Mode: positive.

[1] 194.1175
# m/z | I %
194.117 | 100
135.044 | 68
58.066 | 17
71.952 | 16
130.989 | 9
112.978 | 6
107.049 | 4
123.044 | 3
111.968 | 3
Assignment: Ion C11H16NO2+, likely [M]+ of C11H16NO2; structure open. Estimated probability 0.81. RT 3.7 min.
Structure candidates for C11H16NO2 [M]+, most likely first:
  (4-carboxyphenyl)methyl-trimethylazanium, C[N+](C)(C)Cc1ccc(C(=O)O)cc1: 48%
  (3-carboxyphenyl)methyl-trimethylazanium, C[N+](C)(C)Cc1cccc(C(=O)O)c1: 3%
  something else: 49%
Annotated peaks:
  58.066 C3H8N+ loss of C8H8O2
  107.049 C7H7O+ loss of C4H9NO
  123.044 C7H7O2+ loss of C4H9N
  135.044 C8H7O2+ loss of C3H9N
  194.117 C11H16NO2+ (precursor)

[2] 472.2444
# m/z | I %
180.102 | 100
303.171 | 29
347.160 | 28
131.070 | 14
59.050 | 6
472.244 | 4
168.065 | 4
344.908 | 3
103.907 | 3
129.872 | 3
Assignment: Candidate ion formulas, none certain: C25H34N3O6+ (84% of fragment height). If right, neutral C25H33N3O6, [M+H]+. If C25H34N3O6+: fragment formulas: 347.160 C18H23N2O5+, 303.171 C17H23N2O3+, 180.102 C10H14NO2+, 131.070 C6H11O3+, 59.050 C3H7O+. RT 3.8 min.

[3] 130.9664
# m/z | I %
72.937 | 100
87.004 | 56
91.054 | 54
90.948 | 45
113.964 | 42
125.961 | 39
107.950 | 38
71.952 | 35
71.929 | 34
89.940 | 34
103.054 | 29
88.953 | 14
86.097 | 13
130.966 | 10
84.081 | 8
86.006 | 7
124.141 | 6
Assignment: Reads as inorganic or metal-containing ion. Estimated probability 0.80. RT 3.8 min.

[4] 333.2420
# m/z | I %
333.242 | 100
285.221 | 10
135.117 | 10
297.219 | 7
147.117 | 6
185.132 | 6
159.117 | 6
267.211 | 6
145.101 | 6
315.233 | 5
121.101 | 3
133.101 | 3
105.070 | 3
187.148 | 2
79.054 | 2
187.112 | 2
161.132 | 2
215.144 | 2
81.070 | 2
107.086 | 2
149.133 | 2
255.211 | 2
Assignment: [M+H]+ of C21H32O3; a weak lead is Alfaxalone, CC(=O)C1CCC2C3CCC4CC(O)CCC4(C)C3C(=O)CC12C or something close to it. Class: Steroids and steroid derivatives. Estimated probability 0.62. RT 3.9 min.
Structure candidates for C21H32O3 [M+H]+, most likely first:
  Alfaxalone, CC(=O)C1CCC2C3CCC4CC(O)CCC4(C)C3C(=O)CC12C: 46%
  CC(=O)C1CCC2C3CCC4CC(O)CCC4(C)C3C3OC3C12C: 6%
  something else: 48%
Annotated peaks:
  79.054 C6H7+
  81.070 C6H9+
  105.070 C8H9+
  107.086 C8H11+
  121.101 C9H13+
  133.101 C10H13+
  135.117 C10H15+ loss of C11H18O3
  145.101 C11H13+ loss of C10H20O3
  147.117 C11H15+ loss of C10H18O3
  149.133 C11H17+ loss of C10H16O3
  159.117 C12H15+ loss of C9H18O3
  161.132 C12H17+ loss of C9H16O3
  185.132 C14H17+ loss of C7H16O3
  187.112 C13H15O+ loss of C8H18O2
  187.148 C14H19+ loss of C7H14O3
  255.211 C19H27+ loss of C2H6O3
  267.211 C20H27+ loss of CH6O3
  285.221 C20H29O+ loss of CH4O2
  315.233 C21H31O2+ loss of H2O
  333.242 C21H33O3+ (precursor)

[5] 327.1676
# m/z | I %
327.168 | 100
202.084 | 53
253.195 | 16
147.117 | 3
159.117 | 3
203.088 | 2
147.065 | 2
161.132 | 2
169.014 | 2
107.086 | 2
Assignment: Ion C17H24N2NaO3+, likely [M+Na]+ of C17H24N2O3; structure open. This scan alone may not settle the call. Estimated probability 0.72. RT 3.9 min.
Annotated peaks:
  147.117 C11H15+ loss of C6H9N2NaO3
  159.117 C12H15+ loss of C5H9N2NaO3
  202.084 C10H13NNaO2+ loss of C7H11NO
  327.168 C17H24N2NaO3+ (precursor)

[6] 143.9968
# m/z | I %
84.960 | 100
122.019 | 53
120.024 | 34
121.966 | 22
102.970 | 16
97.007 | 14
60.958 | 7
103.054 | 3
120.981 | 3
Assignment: Reads as inorganic or metal-containing ion. This scan alone may not settle the call. Estimated probability 0.78. RT 4.0 min.

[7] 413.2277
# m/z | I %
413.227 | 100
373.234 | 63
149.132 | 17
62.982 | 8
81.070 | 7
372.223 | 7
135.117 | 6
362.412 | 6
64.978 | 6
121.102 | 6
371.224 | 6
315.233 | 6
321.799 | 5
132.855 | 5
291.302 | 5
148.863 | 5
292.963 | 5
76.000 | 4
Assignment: Fragments with one fitting formula: 149.132 C11H17+, 135.117 C10H15+, 121.102 C9H13+, 81.070 C6H9+. Candidate ion formulas, none certain: C20H33N2O7+ (41% of fragment height). RT 4.0 min.

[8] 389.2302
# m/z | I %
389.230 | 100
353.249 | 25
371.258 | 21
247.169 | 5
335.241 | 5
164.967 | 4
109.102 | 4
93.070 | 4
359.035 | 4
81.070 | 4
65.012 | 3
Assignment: Best ion formula, uncertain: C21H34NaO5+. This scan alone may not settle the call. RT 4.0 min.

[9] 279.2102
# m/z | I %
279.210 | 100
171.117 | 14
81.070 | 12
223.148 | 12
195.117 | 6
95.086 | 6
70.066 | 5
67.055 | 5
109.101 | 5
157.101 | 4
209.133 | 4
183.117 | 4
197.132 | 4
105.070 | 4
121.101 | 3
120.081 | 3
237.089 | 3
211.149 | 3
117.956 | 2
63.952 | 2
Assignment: Mass differences fit C4H8 to 223.148, C5H8 to 211.149. Fragments with one fitting formula: 171.117 C13H15+, 157.101 C12H13+, 121.101 C9H13+, 109.101 C8H13+, 105.070 C8H9+, 95.086 C7H11+, 81.070 C6H9+, 70.066 C4H8N+, 67.055 C5H7+. RT 4.0 min.

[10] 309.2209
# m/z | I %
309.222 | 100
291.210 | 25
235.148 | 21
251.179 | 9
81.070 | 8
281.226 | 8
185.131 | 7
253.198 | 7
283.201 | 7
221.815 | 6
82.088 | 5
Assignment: Best ion formula, uncertain: C22H29O+. Estimated probability 0.87. RT 4.0 min.
Annotated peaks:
  81.070 C6H9+
  235.148 C18H19+ loss of C4H10O
  251.179 C19H23+ loss of C3H6O
  281.226 C21H29+ loss of CO
  291.210 C22H27+ loss of H2O
  309.222 C22H29O+ (precursor)

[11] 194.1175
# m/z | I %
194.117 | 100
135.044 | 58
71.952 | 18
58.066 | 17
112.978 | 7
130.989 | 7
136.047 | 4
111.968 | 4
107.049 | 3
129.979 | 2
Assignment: Ion C11H16NO2+, likely [M]+ of C11H16NO2; structure open. Estimated probability 0.81. RT 4.1 min.
Structure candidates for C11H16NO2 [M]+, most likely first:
  (4-carboxyphenyl)methyl-trimethylazanium, C[N+](C)(C)Cc1ccc(C(=O)O)cc1: 48%
  (3-carboxyphenyl)methyl-trimethylazanium, C[N+](C)(C)Cc1cccc(C(=O)O)c1: 3%
  something else: 49%
Annotated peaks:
  58.066 C3H8N+ loss of C8H8O2
  107.049 C7H7O+ loss of C4H9NO
  135.044 C8H7O2+ loss of C3H9N
  194.117 C11H16NO2+ (precursor)

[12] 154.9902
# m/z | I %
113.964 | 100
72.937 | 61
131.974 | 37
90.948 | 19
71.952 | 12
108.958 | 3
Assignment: Reads as inorganic or metal-containing ion. Estimated probability 0.80. RT 4.1 min.

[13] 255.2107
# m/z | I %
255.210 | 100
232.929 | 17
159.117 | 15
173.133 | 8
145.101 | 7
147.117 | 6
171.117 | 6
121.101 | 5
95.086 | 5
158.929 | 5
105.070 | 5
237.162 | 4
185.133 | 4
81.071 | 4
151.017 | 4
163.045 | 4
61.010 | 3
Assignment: Composition C19H27+; not identified further. Estimated probability 1.00. RT 4.1 min.
Structure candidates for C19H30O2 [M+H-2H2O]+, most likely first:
  CC12C=CCC1C1C(O)CC3CC(O)CCC3(C)C1CC2: 4%
  CC12C=CC3C(CCC4CC(O)CCC43C)C1CCC2O: 4%
  Cetadiol, CC12CCC3C(CC=C4CC(O)CCC43C)C1CC(O)C2: 3%
  something else: 89%
Annotated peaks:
  81.071 C6H9+ loss of C13H18
  95.086 C7H11+ loss of C12H16
  105.070 C8H9+ loss of C11H18
  121.101 C9H13+ loss of C10H14
  145.101 C11H13+ loss of C8H14
  147.117 C11H15+ loss of C8H12
  159.117 C12H15+ loss of C7H12
  171.117 C13H15+ loss of C6H12
  173.133 C13H17+ loss of C6H10
  185.133 C14H17+ loss of C5H10
  255.210 C19H27+ (precursor)

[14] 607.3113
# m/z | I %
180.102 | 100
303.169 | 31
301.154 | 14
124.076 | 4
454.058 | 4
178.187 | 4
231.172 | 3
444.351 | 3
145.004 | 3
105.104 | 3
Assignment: Ion C33H43N4O7+, likely [M+H]+ of C33H42N4O7; structure open. Estimated probability 0.71. RT 4.1 min.
Annotated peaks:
  124.076 C7H10NO+
  180.102 C10H14NO2+
  301.154 C17H21N2O3+

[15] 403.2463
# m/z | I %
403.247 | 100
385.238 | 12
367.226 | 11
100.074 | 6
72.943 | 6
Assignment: Composition C24H35O5+; not identified further. This scan alone may not settle the call. Estimated probability 0.97. RT 4.1 min.
Structure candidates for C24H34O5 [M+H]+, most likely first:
  1,3,7-Trioxo-5beta-cholan-24-oic Acid, CC(CCC(=O)O)C1CCC2C3C(=O)CC4CC(=O)CC(=O)C4(C)C3CCC12C: 10%
  Dehydrocholic acid, CC(CCC(=O)O)C1CCC2C3C(=O)CC4CC(=O)CCC4(C)C3CC(=O)C12C: 7%
  something else: 83%
Annotated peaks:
  367.226 C24H31O3+ loss of 2 H2O
  385.238 C24H33O4+ loss of H2O
  403.247 C24H35O5+ (precursor)

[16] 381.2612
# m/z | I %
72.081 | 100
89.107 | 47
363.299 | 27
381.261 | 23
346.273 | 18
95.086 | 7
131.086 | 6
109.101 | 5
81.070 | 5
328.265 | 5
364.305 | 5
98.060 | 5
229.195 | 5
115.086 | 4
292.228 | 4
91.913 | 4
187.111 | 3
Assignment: Fragments with one fitting formula: 131.086 C10H11+, 109.101 C8H13+, 95.086 C7H11+, 89.107 C4H13N2+, 81.070 C6H9+, 72.081 C4H10N+. RT 4.2 min.

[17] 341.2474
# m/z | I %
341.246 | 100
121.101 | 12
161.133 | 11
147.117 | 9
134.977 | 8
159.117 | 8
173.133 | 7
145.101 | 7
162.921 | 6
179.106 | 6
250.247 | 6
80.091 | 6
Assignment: Best ion formula, uncertain: C23H33O2+. Estimated probability 0.88. RT 4.2 min.
Structure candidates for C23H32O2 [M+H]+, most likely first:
  CC=C1CCC2C(=C1C)CC1C2CC=C2CC(OC(C)=O)CCC21C: 42%
  C#CCOC(=O)C1(C)CCCC2(C)C3=CCC(C)(C=C)CC3CCC12: 11%
  CC(=O)OC1CCC2(C)C(=CCC3C4=CC(C)=C(C)C4(C)CCC32)C1: 5%
  something else: 42%
Annotated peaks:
  121.101 C9H13+
  145.101 C11H13+ loss of C12H20O2
  147.117 C11H15+ loss of C12H18O2
  159.117 C12H15+ loss of C11H18O2
  161.133 C12H17+ loss of C11H16O2
  173.133 C13H17+ loss of C10H16O2
  179.106 C11H15O2+ loss of C12H18
  341.246 C23H33O2+ (precursor)

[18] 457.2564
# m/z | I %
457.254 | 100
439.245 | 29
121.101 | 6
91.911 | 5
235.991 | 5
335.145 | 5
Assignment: Best ion formula, uncertain: C25H38NaO6+. Estimated probability 0.90. RT 4.2 min.
Annotated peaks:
  121.101 C9H13+
  439.245 C25H36NaO5+ loss of H2O
  457.254 C25H38NaO6+ (precursor)

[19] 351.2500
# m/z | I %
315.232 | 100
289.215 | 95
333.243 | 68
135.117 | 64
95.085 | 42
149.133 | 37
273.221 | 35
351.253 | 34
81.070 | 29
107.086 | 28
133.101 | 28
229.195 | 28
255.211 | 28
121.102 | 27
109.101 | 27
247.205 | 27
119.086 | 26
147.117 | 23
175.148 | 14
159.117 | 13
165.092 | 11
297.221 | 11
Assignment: Best ion formula, uncertain: C21H35O4+. Estimated probability 0.80. RT 4.3 min.
Annotated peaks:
  81.070 C6H9+
  95.085 C7H11+
  107.086 C8H11+
  109.101 C8H13+
  119.086 C9H11+
  121.102 C9H13+
  133.101 C10H13+
  135.117 C10H15+
  147.117 C11H15+
  149.133 C11H17+
  159.117 C12H15+ loss of C9H20O4
  165.092 C10H13O2+ loss of C11H22O2
  175.148 C13H19+ loss of C8H16O4
  229.195 C17H25+ loss of C4H10O4
  247.205 C17H27O+ loss of C4H8O3
  255.211 C19H27+ loss of C2H8O4
  273.221 C19H29O+ loss of C2H6O3
  289.215 C19H29O2+ loss of C2H6O2
  297.221 C21H29O+ loss of 3 H2O
  315.232 C21H31O2+ loss of 2 H2O
  333.243 C21H33O3+ loss of H2O
  351.253 C21H35O4+ (precursor)

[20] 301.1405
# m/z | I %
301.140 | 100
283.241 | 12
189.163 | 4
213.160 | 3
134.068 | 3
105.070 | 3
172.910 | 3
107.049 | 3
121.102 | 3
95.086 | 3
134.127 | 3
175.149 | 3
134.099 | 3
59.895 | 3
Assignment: Best ion formula, uncertain: C16H22NaO4+. This scan alone may not settle the call. RT 4.3 min.

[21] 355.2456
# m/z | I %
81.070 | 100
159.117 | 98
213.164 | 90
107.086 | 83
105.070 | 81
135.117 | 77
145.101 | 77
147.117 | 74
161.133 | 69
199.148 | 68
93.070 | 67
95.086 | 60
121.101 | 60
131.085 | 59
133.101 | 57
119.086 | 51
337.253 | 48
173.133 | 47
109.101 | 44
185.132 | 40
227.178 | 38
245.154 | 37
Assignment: Fragments with one fitting formula: 173.133 C13H17+, 161.133 C12H17+, 159.117 C12H15+, 147.117 C11H15+, 145.101 C11H13+, 135.117 C10H15+, 133.101 C10H13+, 131.085 C10H11+, 121.101 C9H13+, 119.086 C9H11+, 109.101 C8H13+, 107.086 C8H11+, 105.070 C8H9+, 95.086 C7H11+, 93.070 C7H9+, 81.070 C6H9+. Candidate ion formulas, none certain: C18H36NaO5+ (96% of fragment height). RT 4.4 min.

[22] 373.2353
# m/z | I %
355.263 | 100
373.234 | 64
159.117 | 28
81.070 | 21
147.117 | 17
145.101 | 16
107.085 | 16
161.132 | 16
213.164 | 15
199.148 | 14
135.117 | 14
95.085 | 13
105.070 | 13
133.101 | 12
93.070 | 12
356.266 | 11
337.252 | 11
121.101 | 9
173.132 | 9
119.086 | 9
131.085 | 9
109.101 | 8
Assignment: Best ion formula, uncertain: C21H34NaO4+. Estimated probability 0.50. RT 4.4 min.
Structure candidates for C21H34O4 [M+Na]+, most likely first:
  Tetrahydrocorticosterone, CC12CC(O)C3C(CCC4CC(O)CCC43C)C1CCC2C(=O)CO: 38%
  something else: 62%
Annotated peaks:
  81.070 C6H9+
  93.070 C7H9+
  95.085 C7H11+
  105.070 C8H9+
  107.085 C8H11+
  109.101 C8H13+
  119.086 C9H11+
  121.101 C9H13+
  131.085 C10H11+
  133.101 C10H13+
  135.117 C10H15+
  145.101 C11H13+
  147.117 C11H15+
  159.117 C12H15+
  161.132 C12H17+
  173.132 C13H17+
  199.148 C15H19+ loss of C6H15NaO4
  213.164 C16H21+ loss of C5H13NaO4
  373.234 C21H34NaO4+ (precursor)

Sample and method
Sample origin: Rattus
MS platform: Q Exactive
Preparation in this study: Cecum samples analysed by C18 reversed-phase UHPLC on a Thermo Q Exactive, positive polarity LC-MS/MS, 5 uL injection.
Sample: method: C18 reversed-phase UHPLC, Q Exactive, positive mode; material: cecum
Title: SEED - Rat Cecum
Repository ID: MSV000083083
